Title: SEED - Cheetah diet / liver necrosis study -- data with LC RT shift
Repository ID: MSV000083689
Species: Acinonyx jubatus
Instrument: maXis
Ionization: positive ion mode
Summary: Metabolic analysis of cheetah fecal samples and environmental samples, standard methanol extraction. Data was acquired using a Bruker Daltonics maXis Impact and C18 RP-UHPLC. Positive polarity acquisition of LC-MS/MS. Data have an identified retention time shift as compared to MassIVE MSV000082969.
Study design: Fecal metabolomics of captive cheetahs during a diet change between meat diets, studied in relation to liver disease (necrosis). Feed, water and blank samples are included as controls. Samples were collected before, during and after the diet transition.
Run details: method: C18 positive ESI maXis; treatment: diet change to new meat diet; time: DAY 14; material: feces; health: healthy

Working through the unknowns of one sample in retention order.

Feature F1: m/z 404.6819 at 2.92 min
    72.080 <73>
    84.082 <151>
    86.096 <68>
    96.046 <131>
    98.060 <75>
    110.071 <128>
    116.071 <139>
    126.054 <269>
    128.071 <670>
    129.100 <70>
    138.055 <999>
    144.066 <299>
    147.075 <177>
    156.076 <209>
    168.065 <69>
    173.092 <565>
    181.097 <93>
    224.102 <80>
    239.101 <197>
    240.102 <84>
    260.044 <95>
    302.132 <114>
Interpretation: Low-mass fragments fit 173.092 C7H13N2O3+, 144.066 C6H10NO3+, 138.055 C7H8NO2+, 128.071 C6H10NO2+, 98.060 C5H8NO+, 86.096 C5H12N+.

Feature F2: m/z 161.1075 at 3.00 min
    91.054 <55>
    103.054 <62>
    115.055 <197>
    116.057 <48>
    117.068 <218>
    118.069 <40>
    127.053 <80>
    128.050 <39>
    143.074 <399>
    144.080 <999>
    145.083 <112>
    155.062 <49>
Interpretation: Likely Tryptamine, NCCc1c[nH]c2ccccc12 (C10H12N2, [M+H]+). Class: Indoles and derivatives. Estimated probability 0.83.
Peak formulas, by exact mass: 91.054 C7H7+ (loss of C3H6N2) | 103.054 C8H7+ (loss of C2H6N2) | 115.055 C9H7+ (loss of CH6N2) | 143.074 C10H9N+• | 144.080 C10H10N+ (loss of NH3)
Chance of each structure for C10H12N2 [M+H]+: Tryptamine, NCCc1c[nH]c2ccccc12 0.83 | not listed 0.17

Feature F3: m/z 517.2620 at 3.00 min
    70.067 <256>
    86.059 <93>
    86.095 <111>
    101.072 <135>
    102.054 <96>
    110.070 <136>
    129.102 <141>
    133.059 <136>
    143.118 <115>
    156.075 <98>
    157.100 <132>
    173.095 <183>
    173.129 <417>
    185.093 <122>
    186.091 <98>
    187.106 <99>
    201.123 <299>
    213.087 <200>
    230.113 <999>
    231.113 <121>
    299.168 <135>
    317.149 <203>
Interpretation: Likely formula C21H36N6O9 ([M+H]+, ion C21H37N6O9+). Class: Polypeptides. This scan alone may not settle the call. Estimated probability 0.91.
Peak formulas, by exact mass: 86.059 C4H8NO+ | 86.095 C5H12N+ | 101.072 C4H9N2O+ | 110.070 C5H8N3+ | 129.102 C6H13N2O+ | 143.118 C7H15N2O+ | 173.095 C10H11N3+• | 173.129 C8H17N2O2+ | 186.091 C12H12NO+ | 201.123 C9H17N2O3+ | 213.087 C9H13N2O4+ | 230.113 C9H16N3O4+ | 231.113 C13H15N2O2+ | 299.168 C8H23N6O6+

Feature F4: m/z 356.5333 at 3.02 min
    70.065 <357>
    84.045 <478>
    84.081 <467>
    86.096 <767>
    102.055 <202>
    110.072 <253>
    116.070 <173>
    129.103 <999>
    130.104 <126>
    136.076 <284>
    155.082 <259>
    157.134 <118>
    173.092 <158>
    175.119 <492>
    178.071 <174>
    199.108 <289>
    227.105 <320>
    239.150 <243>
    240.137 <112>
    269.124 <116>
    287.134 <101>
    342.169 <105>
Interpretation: Low-mass fragments fit 155.082 C7H11N2O2+, 136.076 C8H10NO+, 129.103 C6H13N2O+, 102.055 C4H8NO2+, 86.096 C5H12N+, 84.081 C5H10N+, 70.065 C4H8N+. Possible markers: 136.076 (tyrosine immonium), 86.096 (leucine or isoleucine immonium), 84.081 (lysine or pipecolate immonium).

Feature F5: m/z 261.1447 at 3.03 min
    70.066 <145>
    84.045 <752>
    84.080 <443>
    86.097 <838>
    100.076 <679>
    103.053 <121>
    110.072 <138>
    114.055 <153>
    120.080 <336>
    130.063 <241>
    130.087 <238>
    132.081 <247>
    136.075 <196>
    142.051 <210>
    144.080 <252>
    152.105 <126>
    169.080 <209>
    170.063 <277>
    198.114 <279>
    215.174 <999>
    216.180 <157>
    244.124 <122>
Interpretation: The ion is C11H21N2O5+. Class: Carboxylic acids and derivatives. This scan alone may not settle the call. Estimated probability 0.98.
Peak formulas, by exact mass: 70.066 C4H8N+ | 84.045 C4H6NO+ | 86.097 C5H12N+ | 100.076 C5H10NO+ | 114.055 C5H8NO2+ | 130.087 C6H12NO2+ | 132.081 C9H10N+ | 136.075 C8H10NO+

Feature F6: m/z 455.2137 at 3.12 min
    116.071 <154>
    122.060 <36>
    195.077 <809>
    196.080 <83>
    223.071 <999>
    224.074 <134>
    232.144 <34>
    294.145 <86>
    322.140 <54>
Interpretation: Best ion formula, uncertain: C20H31N4O8+. Another ion of the same compound would help confirm this. Estimated probability 0.55.
Peak formulas, by exact mass: 116.071 C5H10NO2+ | 195.077 C9H11N2O3+ | 223.071 C10H11N2O4+ | 294.145 C14H20N3O4+ | 322.140 C15H20N3O5+

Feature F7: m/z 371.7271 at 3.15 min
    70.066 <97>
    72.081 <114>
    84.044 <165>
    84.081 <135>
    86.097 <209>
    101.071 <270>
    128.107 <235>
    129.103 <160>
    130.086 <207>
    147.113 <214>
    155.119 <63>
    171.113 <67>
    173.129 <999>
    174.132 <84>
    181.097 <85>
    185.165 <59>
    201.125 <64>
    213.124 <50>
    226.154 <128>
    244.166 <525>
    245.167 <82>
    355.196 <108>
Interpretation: Low-mass fragments fit 171.113 C8H15N2O2+, 155.119 C8H15N2O+, 147.113 C6H15N2O2+, 130.086 C6H12NO2+, 128.107 C7H14NO+, 101.071 C4H9N2O+, 86.097 C5H12N+, 84.081 C5H10N+, 84.044 C4H6NO+. Possible markers: 86.097 (leucine or isoleucine immonium), 84.044 (glutamate or glutamine fragment).

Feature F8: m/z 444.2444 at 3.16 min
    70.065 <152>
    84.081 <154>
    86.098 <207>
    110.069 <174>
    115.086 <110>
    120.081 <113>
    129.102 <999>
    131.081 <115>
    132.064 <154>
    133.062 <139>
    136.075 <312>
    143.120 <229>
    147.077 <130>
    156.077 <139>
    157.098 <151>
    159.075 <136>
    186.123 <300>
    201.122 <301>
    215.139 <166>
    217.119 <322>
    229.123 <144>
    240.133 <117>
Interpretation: Likely formula C19H33N5O7 ([M+H]+, ion C19H34N5O7+). Estimated probability 0.80.
Peak formulas, by exact mass: 70.065 C4H8N+ | 84.081 C5H10N+ | 115.086 C5H11N2O+ | 120.081 C8H10N+ | 129.102 C6H13N2O+ | 131.081 C5H11N2O2+ | 136.075 C8H10NO+ | 147.077 C5H11N2O3+ | 156.077 C6H10N3O2+ | 157.098 C7H13N2O2+ | 186.123 C8H16N3O2+ | 215.139 C10H19N2O3+ | 217.119 C9H17N2O4+ | 229.123 C15H17O2+

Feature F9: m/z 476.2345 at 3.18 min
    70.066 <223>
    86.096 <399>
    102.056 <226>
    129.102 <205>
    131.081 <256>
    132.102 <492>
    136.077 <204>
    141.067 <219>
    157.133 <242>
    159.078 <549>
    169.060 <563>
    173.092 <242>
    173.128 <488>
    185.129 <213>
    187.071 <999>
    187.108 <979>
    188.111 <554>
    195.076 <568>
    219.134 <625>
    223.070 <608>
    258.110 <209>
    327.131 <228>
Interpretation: Likely formula C19H33N5O9 ([M+H]+, ion C19H34N5O9+). Estimated probability 0.84.
Peak formulas, by exact mass: 70.066 C4H8N+ | 86.096 C5H12N+ | 102.056 C4H8NO2+ | 129.102 C6H13N2O+ | 131.081 C5H11N2O2+ | 132.102 C6H14NO2+ | 141.067 C6H9N2O2+ | 157.133 C8H17N2O+ | 169.060 C7H9N2O3+ | 173.092 C7H13N2O3+ | 173.128 C8H17N2O2+ | 185.129 C9H17N2O2+ | 187.071 C7H11N2O4+ | 187.108 C8H15N2O3+ | 195.076 C9H11N2O3+ | 219.134 C9H19N2O4+ | 258.110 C12H18O6+• | 327.131 C15H21NO7+•

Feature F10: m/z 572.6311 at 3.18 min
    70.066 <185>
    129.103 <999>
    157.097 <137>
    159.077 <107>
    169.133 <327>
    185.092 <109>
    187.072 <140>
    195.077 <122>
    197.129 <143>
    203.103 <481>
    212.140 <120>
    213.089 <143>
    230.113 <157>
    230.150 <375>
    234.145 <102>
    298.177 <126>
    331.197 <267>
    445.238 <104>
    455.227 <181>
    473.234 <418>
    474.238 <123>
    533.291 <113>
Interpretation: Low-mass fragments fit 157.097 C7H13N2O2+, 129.103 C6H13N2O+.

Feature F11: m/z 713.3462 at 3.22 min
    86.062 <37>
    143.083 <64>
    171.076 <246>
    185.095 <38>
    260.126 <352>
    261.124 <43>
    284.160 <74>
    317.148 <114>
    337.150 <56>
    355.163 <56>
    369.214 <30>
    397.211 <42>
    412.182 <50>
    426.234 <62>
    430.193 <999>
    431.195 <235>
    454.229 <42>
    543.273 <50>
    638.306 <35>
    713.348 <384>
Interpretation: Best ion formula, uncertain: C30H49N8O12+. Class: Polypeptides. Estimated probability 0.77.
Peak formulas, by exact mass: 171.076 C7H11N2O3+ | 260.126 C11H14N7O+ | 261.124 C14H17N2O3+ | 284.160 C13H22N3O4+ | 355.163 C16H19N8O2+ | 397.211 C23H29N2O4+ | 543.273 C18H39N8O11+ | 713.348 C30H49N8O12+ precursor

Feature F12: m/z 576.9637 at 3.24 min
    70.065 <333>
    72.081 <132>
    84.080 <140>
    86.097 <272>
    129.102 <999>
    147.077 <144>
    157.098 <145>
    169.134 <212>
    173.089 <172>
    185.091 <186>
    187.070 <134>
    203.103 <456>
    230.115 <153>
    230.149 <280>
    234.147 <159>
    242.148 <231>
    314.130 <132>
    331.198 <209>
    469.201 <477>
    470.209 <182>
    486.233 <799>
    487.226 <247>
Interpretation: Low-mass fragments fit 169.134 C9H17N2O+, 157.098 C7H13N2O2+, 147.077 C5H11N2O3+, 129.102 C6H13N2O+, 70.065 C4H8N+. Possible markers: 70.065 (proline immonium).

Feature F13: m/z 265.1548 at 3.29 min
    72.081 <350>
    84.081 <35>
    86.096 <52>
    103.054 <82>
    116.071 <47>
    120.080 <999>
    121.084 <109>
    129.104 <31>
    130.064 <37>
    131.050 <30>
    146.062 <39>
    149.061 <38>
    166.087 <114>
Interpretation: Likely formula C14H20N2O3 ([M+H]+, ion C14H21N2O3+). Class: Carboxylic acids and derivatives. Estimated probability 0.97.
Peak formulas, by exact mass: 72.081 C4H10N+ | 86.096 C5H12N+ | 103.054 C8H7+ | 116.071 C5H10NO2+ | 120.080 C8H10N+ | 166.087 C9H12NO2+ (loss of C5H9NO)
Chance of each structure for C14H20N2O3 [M+H]+: Valylphenylalanine, CC(C)C(N)C(=O)NC(Cc1ccccc1)C(=O)O 0.10 | not listed 0.90

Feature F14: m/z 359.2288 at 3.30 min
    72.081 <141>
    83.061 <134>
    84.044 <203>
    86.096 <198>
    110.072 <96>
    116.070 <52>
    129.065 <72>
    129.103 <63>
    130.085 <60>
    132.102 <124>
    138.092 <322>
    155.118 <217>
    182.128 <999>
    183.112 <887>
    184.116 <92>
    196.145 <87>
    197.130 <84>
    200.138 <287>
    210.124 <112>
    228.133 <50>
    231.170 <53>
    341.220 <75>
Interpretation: [M+H]+ of C16H30N4O5; a weak lead is Gln-Val-Leu, CC(C)CC(NC(=O)C(NC(=O)C(N)CCC(N)=O)C(C)C)C(=O)O or something close to it. Estimated probability 0.52.
Peak formulas, by exact mass: 72.081 C4H10N+ | 83.061 C4H7N2+ | 84.044 C4H6NO+ | 86.096 C5H12N+ | 110.072 C5H8N3+ | 116.070 C5H10NO2+ | 129.065 C5H9N2O2+ | 129.103 C6H13N2O+ | 132.102 C6H14NO2+ | 155.118 C8H15N2O+ | 182.128 C9H16N3O+ | 183.112 C9H15N2O2+ | 196.145 C10H18N3O+ | 210.124 C10H16N3O2+ | 231.170 C11H23N2O3+ | 341.220 C16H29N4O4+ (loss of H2O)
Chance of each structure for C16H30N4O5 [M+H]+: Gln-Val-Leu, CC(C)CC(NC(=O)C(NC(=O)C(N)CCC(N)=O)C(C)C)C(=O)O 0.37 | Gln-Val-Ile, CCC(C)C(NC(=O)C(NC(=O)C(N)CCC(N)=O)C(C)C)C(=O)O 0.11 | not listed 0.52

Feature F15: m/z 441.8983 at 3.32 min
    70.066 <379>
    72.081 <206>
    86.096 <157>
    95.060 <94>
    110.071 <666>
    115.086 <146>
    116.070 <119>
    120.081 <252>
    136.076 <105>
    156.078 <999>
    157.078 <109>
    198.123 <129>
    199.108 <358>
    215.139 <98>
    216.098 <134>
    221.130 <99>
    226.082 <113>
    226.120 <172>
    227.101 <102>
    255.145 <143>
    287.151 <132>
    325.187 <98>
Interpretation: Low-mass fragments fit 136.076 C8H10NO+, 120.081 C8H10N+, 116.070 C5H10NO2+, 115.086 C5H11N2O+, 110.071 C5H8N3+, 95.060 C5H7N2+, 86.096 C5H12N+, 72.081 C4H10N+, 70.066 C4H8N+. Possible markers: 120.081 (phenylalanine immonium), 110.071 (histidine immonium), 86.096 (leucine or isoleucine immonium).

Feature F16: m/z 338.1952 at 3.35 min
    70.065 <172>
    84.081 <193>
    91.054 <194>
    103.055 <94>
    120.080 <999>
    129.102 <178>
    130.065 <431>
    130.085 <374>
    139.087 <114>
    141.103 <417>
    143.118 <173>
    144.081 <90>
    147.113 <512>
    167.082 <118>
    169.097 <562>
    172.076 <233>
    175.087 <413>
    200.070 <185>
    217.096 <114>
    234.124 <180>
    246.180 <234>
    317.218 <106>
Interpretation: Low-mass fragments fit 147.113 C6H15N2O2+, 144.081 C10H10N+, 143.118 C7H15N2O+, 141.103 C7H13N2O+, 139.087 C7H11N2O+, 130.065 C9H8N+, 129.102 C6H13N2O+, 120.080 C8H10N+, 103.055 C8H7+, 91.054 C7H7+, 84.081 C5H10N+, 70.065 C4H8N+. Possible markers: 130.065 (indole methylene), 120.080 (phenylalanine immonium), 91.054 (benzyl or tropylium).

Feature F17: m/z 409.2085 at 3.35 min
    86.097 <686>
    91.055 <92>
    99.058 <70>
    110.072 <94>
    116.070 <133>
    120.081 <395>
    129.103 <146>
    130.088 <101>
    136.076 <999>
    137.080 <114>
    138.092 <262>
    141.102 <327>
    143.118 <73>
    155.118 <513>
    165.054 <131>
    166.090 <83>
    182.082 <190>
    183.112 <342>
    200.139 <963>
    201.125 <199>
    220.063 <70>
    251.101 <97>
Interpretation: [M+H]+ of C19H28N4O6; a weak lead is Asn-Tyr-Leu, CC(C)CC(NC(=O)C(Cc1ccc(O)cc1)NC(=O)C(N)CC(N)=O)C(=O)O or something close to it. Class: Polypeptides. Estimated probability 0.52.
Peak formulas, by exact mass: 86.097 C5H12N+ | 110.072 C5H8N3+ | 116.070 C5H10NO2+ | 120.081 C8H10N+ | 136.076 C8H10NO+ | 138.092 C8H12NO+ | 141.102 C7H13N2O+ | 143.118 C7H15N2O+ | 155.118 C8H15N2O+ | 165.054 C9H9O3+ | 182.082 C9H12NO3+ | 183.112 C9H15N2O2+ | 200.139 C9H18N3O2+

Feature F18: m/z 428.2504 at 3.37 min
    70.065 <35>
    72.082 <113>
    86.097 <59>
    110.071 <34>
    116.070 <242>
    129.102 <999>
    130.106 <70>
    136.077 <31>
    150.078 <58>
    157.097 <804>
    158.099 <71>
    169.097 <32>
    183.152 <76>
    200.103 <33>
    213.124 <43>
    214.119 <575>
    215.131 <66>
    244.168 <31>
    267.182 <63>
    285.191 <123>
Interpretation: [M+H]+ of C19H33N5O6; a weak lead is CC(C)C(NC(=O)CN)C(=O)NCC(=O)NC(C(=O)N1CCCC1C(=O)O)C(C)C or something close to it. Class: Polypeptides. Estimated probability 0.60.
Peak formulas, by exact mass: 86.097 C5H12N+ | 116.070 C5H10NO2+ | 129.102 C6H13N2O+ | 150.078 C6H8N5+ | 157.097 C7H13N2O2+ | 213.124 C10H17N2O3+ | 214.119 C9H16N3O3+ | 267.182 C13H23N4O2+ | 285.191 C13H25N4O3+
Chance of each structure for C19H33N5O6 [M+H]+: CC(C)C(NC(=O)CN)C(=O)NCC(=O)NC(C(=O)N1CCCC1C(=O)O)C(C)C 0.60 | not listed 0.40

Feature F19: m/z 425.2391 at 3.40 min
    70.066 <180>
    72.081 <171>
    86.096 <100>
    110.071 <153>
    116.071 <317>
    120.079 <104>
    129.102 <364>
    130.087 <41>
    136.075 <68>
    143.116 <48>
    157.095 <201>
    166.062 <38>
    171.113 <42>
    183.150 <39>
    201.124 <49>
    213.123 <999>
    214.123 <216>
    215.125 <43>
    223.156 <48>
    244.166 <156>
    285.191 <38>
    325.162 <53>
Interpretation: The ion is C20H33N4O6+. This scan alone may not settle the call. Estimated probability 0.91.
Peak formulas, by exact mass: 70.066 C4H8N+ | 72.081 C4H10N+ | 86.096 C5H12N+ | 110.071 C5H8N3+ | 116.071 C5H10NO2+ | 129.102 C6H13N2O+ | 130.087 C6H12NO2+ | 171.113 C8H15N2O2+ | 201.124 C9H17N2O3+ | 213.123 C10H17N2O3+ | 214.123 C14H16NO+ | 223.156 C11H19N4O+ | 244.166 C11H22N3O3+

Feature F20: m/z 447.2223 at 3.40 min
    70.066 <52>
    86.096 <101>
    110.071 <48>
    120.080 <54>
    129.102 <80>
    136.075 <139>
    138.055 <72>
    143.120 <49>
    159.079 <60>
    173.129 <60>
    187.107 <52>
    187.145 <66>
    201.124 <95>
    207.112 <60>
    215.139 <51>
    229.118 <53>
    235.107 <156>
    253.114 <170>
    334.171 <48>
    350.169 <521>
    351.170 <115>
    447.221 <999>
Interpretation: Likely formula C20H32N4O6 ([M+Na]+, ion C20H32N4NaO6+). This scan alone may not settle the call. Estimated probability 0.79.
Peak formulas, by exact mass: 70.066 C4H8N+ | 86.096 C5H12N+ | 110.071 C5H8N3+ | 129.102 C6H13N2O+ | 136.075 C8H10NO+ | 138.055 C7H8NO2+ | 173.129 C8H17N2O2+ | 187.107 C8H15N2O3+ | 187.145 C9H19N2O2+ | 207.112 C11H15N2O2+ | 215.139 C10H19N2O3+ | 229.118 C10H17N2O4+ | 253.114 C7H17N4O6+ | 350.169 C15H25N3NaO5+ (loss of C5H7NO) | 447.221 C20H32N4NaO6+ precursor

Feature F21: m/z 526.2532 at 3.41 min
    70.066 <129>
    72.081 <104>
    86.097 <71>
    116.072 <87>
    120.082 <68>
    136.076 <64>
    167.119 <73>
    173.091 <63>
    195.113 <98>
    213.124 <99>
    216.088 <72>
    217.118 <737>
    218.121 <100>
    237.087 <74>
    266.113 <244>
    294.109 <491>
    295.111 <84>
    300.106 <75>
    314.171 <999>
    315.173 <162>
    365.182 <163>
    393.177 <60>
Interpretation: Low-mass fragments fit 167.119 C9H15N2O+, 136.076 C8H10NO+, 86.097 C5H12N+, 72.081 C4H10N+, 70.066 C4H8N+.

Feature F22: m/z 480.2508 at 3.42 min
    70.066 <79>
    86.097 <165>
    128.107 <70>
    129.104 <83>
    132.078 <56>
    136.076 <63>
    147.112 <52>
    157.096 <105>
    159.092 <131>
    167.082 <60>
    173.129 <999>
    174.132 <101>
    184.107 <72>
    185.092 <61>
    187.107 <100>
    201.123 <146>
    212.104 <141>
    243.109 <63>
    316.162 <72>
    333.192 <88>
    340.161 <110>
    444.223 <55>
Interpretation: Low-mass fragments fit 173.129 C8H17N2O2+, 167.082 C8H11N2O2+, 159.092 C10H11N2+, 136.076 C8H10NO+, 128.107 C7H14NO+, 86.097 C5H12N+, 70.066 C4H8N+. Possible markers: 86.097 (leucine or isoleucine immonium).
